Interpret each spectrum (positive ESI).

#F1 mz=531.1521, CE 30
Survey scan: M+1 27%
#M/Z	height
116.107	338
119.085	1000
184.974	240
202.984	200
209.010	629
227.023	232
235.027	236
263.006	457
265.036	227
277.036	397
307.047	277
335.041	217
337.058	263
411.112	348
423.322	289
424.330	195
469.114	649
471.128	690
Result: By mass alone: 119.085 C9H11+, 116.107 C6H14NO+. tR 68 s.

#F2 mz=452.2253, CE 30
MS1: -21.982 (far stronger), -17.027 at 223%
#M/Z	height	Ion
52.012	120
111.878	133
166.159	261	C11H20N+
251.143	325	C18H19O+
298.201	1000	C16H28NO4+
452.226	193	C21H35NNaO8+ precursor
Result: C21H35NNaO8+; most likely C21H35NO8 as [M+Na]+. No structure assigned. A better scan would help confirm this. tR 68 s.
Chance of each structure for C21H35NO8 [M+Na]+: COC(=O)CCC(=O)OCCN1C(C)(C)CC(OC(=O)CCC(=O)OC)CC1(C)C: 0.37 | not listed: 0.63

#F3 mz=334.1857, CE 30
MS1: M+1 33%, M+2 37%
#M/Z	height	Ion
59.049	394	C3H7O+
73.065	413	C4H9O+
97.065	1000	C6H9O+
101.060	553	C5H9O2+
113.060	733	C6H9O2+
148.922	438
Result: Best ion formula, uncertain: C15H28NO7+. tR 68 s.

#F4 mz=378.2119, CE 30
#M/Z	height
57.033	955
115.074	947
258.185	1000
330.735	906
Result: Best ion formula, uncertain: C17H32NO8+. A better scan would help confirm this. tR 68 s.

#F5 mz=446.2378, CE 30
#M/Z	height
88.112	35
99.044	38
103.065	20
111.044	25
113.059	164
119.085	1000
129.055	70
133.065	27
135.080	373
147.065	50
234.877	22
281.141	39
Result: Candidate ion formulas, none certain: C21H36NO9+, score 0.76. The first would be C21H32O9 as [M+NH4]+. Under C21H36NO9+: fragments: 147.065 C6H11O4+, 135.080 C9H11O+, 129.055 C6H9O3+, 119.085 C9H11+, 113.059 C6H9O2+. The spectrum may be mixed. tR 68 s.

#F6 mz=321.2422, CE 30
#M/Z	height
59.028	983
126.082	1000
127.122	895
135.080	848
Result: Best ion formula, uncertain: C20H33O3+. A better scan would help confirm this. Some main peaks are unassigned, so the spectrum may be mixed. tR 68 s.

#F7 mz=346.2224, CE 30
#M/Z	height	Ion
113.096	607	C7H13O+
115.075	1000	C6H11O2+
143.903	540
183.800	492
Result: Best ion formula, uncertain: C17H32NO6+. tR 68 s.

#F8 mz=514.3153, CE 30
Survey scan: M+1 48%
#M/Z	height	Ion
83.085	44	C6H11+
100.112	1000	C6H14N+
101.115	38
102.091	72	C5H12NO+
119.085	266	C9H11+
216.124	42
351.369	30
432.721	30
Result: Best ion formula, uncertain: C30H44NO6+. tR 68 s.

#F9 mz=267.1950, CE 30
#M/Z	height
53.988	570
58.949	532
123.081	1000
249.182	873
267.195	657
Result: The ion is C16H27O3+. A better scan would help confirm this. tR 69 s.

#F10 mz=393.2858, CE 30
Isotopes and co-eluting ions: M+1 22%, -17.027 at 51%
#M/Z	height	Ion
253.130	26
376.259	1000	C21H34N3O3+ (NH3 lost)
377.261	72
Result: Best ion formula, uncertain: C21H37N4O3+. tR 70 s.

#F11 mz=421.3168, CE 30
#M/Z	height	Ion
70.020	30
72.895	31
74.943	31
123.081	35
201.959	32
376.259	1000	C21H34N3O3+ (C2H7N lost)
377.263	45
Result: Best ion formula, uncertain: C23H41N4O3+. tR 70 s.

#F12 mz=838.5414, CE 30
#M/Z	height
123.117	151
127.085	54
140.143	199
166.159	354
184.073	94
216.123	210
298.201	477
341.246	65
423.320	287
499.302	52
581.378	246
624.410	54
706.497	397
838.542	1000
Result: Neutral losses: C5H8O4 to 706.497. By mass alone: 140.143 C9H18N+, 123.117 C9H15+. tR 70 s.

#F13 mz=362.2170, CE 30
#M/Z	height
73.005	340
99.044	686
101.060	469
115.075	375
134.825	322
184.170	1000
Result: Best ion formula, uncertain: C17H32NO7+. A better scan would help confirm this. tR 70 s.

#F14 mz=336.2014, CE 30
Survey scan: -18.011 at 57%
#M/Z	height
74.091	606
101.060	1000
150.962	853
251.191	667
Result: The ion is C15H30NO7+. A better scan would help confirm this. Some main peaks are unassigned, so the spectrum may be mixed. tR 70 s.

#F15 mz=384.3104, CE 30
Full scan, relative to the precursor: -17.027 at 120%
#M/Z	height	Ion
56.902	352
71.086	364	C5H11+
88.112	1000	C5H14N+
102.091	373	C5H12NO+
137.046	343	C7H7NO2+•
202.107	339	C9H16NO4+
Result: Best ion formula, uncertain: C22H42NO4+. tR 70 s.

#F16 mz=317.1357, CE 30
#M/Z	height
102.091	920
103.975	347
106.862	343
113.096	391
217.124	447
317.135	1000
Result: Best ion formula, uncertain: C16H22NaO5+. This ion alone may not settle the call. The spectrum may be mixed. tR 70 s.

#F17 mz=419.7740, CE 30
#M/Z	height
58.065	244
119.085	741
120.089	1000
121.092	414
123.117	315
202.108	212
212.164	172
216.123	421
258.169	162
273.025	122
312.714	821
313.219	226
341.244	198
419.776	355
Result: Reads as multiply charged ion. This ion alone may not settle the call. tR 71 s.

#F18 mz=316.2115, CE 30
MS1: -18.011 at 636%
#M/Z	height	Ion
74.054	86
102.091	723	C5H12NO+
111.044	129	C6H7O2+
113.096	95	C7H13O+
118.123	105	C6H16NO+
123.116	189	C9H15+
216.122	559	C10H18NO4+
316.211	1000	C16H30NO5+ precursor
Result: [M+H]+ of C16H29NO5; best candidate, uncertain: COC(=O)CCC(=O)OCCN1C(C)(C)CC(O)CC1(C)C. tR 71 s.
Chance of each structure for C16H29NO5 [M+H]+: COC(=O)CCC(=O)OCCN1C(C)(C)CC(O)CC1(C)C: 0.60 | not listed: 0.40

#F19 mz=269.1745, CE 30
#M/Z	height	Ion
69.070	441	C5H9+
81.070	396	C6H9+
83.086	364	C6H11+
109.101	1000	C8H13+
111.080	411	C7H11O+
127.112	643	C8H15O+
137.097	436
155.106	889	C9H15O2+
165.047	580
173.117	511	C9H17O3+ (C6H8O lost)
192.174	463
250.213	382
251.198	450
Result: Best ion formula, uncertain: C15H25O4+. The spectrum may be mixed. tR 71 s.

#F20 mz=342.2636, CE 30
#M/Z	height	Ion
88.112	232	C5H14N+
91.979	197
99.080	240	C6H11O+
172.105	245
342.263	1000	C19H36NO4+ precursor
Result: Best ion formula, uncertain: C19H36NO4+. A better scan would help confirm this. tR 72 s.

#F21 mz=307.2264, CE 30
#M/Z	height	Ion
101.983	241
219.138	1000	C14H19O2+ (C5H12O lost)
289.216	787	C19H29O2+ (H2O lost)
Result: C19H31O3+; most likely C19H30O3 as [M+H]+. No structure assigned. tR 72 s.
Chance of each structure for C19H30O3 [M+H]+: Oxandrolone, CC12COC(=O)CC1CCC1C2CCC2(C)C1CCC2(C)O: 0.26 | not listed: 0.74

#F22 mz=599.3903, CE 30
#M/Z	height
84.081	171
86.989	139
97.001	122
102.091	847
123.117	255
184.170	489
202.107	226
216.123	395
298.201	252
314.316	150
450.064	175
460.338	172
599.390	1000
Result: By mass alone: 102.091 C5H12NO+, 84.081 C5H10N+. Often a marker: 84.081 (lysine or pipecolate immonium); isomers are possible. tR 72 s.

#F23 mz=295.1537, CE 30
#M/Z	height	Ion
54.048	22
97.028	77	C5H5O2+
127.039	67	C6H7O3+
133.065	1000	C9H9O+
134.069	37
149.023	230	C8H5O3+
149.133	32
151.076	57	C9H11O2+
Result: Best ion formula, uncertain: C16H23O5+. tR 73 s.

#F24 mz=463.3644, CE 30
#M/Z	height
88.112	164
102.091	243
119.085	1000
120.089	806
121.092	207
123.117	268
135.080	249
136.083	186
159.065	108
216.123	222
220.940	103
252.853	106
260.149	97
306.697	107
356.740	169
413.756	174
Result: By mass alone: 159.065 C7H11O4+, 135.080 C9H11O+, 123.117 C9H15+, 119.085 C9H11+, 102.091 C5H12NO+, 88.112 C5H14N+. tR 73 s.

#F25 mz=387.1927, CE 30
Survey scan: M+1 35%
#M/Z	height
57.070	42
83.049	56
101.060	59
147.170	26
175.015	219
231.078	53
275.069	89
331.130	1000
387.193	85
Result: Best ion formula, uncertain: C21H27N2O5+. A better scan would help confirm this. tR 73 s.

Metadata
Sample origin: Caenorhabditis elegans
Acquired on: Thermo Orbitrap ID-X Tribrid
Time: day 1 adult
Method: positive mode lipidomics, C18
Medium: NGM plates with OP50, 51 mM NaCl
Material: whole worms (day 1 adults)
Genotype: osm-8(dr170) mutant
Sample: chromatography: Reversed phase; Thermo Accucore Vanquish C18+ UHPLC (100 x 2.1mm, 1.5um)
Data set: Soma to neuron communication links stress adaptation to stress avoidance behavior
